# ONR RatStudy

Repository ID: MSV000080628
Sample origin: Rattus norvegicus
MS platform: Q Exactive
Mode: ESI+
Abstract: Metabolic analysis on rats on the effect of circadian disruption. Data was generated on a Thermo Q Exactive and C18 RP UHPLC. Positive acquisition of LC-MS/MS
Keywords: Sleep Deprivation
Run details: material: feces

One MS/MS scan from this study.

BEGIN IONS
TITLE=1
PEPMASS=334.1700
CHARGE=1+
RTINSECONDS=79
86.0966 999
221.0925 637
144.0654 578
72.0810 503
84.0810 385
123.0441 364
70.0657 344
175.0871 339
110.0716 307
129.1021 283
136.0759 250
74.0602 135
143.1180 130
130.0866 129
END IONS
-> Fragments with one fitting formula: 144.0654 C6H10NO3+, 130.0866 C6H12NO2+, 86.0966 C5H12N+, 84.0810 C5H10N+, 74.0602 C3H8NO+, 72.0810 C4H10N+, 70.0657 C4H8N+.
